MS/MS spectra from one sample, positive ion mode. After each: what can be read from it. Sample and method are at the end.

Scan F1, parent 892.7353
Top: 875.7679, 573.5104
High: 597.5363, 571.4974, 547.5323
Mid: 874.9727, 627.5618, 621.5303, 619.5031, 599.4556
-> Best ion formula, uncertain: C57H98NO6+. It comes off at 26.6 min.

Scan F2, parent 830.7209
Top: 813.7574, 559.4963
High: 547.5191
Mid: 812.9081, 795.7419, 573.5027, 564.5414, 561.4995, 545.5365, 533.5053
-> Best ion formula, uncertain: C52H96NO6+. This scan alone may not settle the call. It comes off at 26.7 min.

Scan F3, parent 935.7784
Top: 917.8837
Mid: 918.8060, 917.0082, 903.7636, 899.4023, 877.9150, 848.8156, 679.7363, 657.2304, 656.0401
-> Best ion formula, uncertain: C59H103N2O6+. This ion alone may not settle the call. It comes off at 26.7 min.

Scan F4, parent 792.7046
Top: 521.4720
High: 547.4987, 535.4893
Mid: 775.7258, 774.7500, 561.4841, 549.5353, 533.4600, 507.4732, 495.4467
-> Best ion formula, uncertain: C49H94NO6+. Some main peaks are unassigned, so the spectrum may be mixed. It comes off at 26.7 min.

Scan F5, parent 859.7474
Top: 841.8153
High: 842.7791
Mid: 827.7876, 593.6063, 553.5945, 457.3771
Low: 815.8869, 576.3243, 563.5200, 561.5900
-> Best ion formula, uncertain: C53H99N2O6+. This ion alone may not settle the call. It comes off at 26.8 min.

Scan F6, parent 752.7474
Top: 734.7371 [C48H96NO3+ (H2O lost)]
High: 382.4034 [C25H52NO+]
Mid: 716.7271 [C48H94NO2+ (2 H2O lost)], 408.4189 [C27H54NO+], 370.3672 [C23H48NO2+], 364.3931 [C25H50N+]
Low: 426.4302 [C27H56NO2+]
-> A weak lead: Cer 48:0;O3, C48H97NO4, [M+H]+. Estimated probability 0.67. It comes off at 26.8 min.

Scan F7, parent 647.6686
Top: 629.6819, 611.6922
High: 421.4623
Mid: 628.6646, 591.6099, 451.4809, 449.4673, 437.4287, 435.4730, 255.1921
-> Best ion formula, uncertain: C44H87O2+. This scan alone may not settle the call. Some main peaks are unassigned, so the spectrum may be mixed. It comes off at 26.9 min.

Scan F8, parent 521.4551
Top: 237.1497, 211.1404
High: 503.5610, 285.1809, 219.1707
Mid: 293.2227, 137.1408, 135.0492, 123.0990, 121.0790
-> Ion formula C33H61O4+; adduct and structure open. This scan alone may not settle the call. It comes off at 26.9 min.

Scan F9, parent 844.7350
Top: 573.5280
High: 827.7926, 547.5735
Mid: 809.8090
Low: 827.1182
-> Best ion formula, uncertain: C53H98NO6+. This scan alone may not settle the call. It comes off at 26.9 min.

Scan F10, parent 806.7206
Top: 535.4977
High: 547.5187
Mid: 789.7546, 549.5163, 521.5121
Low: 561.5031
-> Ion formula C50H96NO6+; adduct and structure open. This scan alone may not settle the call. It comes off at 27.0 min.

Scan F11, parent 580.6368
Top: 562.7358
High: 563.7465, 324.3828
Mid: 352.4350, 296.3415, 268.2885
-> Reads as inorganic or metal-containing ion. This scan alone may not settle the call. Estimated probability 0.78. It comes off at 27.0 min.

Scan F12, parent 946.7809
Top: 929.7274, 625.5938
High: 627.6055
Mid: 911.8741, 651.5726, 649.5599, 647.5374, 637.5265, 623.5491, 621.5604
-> Best ion formula, uncertain: C61H104NO6+. It comes off at 27.1 min.

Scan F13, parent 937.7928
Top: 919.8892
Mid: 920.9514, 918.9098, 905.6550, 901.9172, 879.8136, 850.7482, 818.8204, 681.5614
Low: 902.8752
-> Best ion formula, uncertain: C59H105N2O6+. This ion alone may not settle the call. It comes off at 27.1 min.

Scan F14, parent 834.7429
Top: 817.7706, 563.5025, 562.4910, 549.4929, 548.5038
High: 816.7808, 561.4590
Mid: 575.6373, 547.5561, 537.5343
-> Best ion formula, uncertain: C52H98NO6+. What was isolated is the M+2 isotope of that ion. It comes off at 27.1 min.

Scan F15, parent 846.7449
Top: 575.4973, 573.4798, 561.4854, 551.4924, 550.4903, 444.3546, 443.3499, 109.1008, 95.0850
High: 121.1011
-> Best ion formula, uncertain: C53H98NO6+. What was isolated is the M+2 isotope of that ion. It comes off at 27.2 min.

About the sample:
Source given for the study: soil microbial community
Acquired on: LTQ Orbitrap Velos Pro
Preparation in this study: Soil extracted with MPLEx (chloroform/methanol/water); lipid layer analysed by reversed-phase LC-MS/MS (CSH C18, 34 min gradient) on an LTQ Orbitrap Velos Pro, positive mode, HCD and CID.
Sample metadata: treatment: rewetting with water to 19% gravimetric water; method: LC-MS/MS positive mode, reversed-phase lipidomics; time: 30 min after wet-up; material: arid grassland soil
Title: Influence of drought and wet-up on the soil lipidome (PNNL Soils SFA)
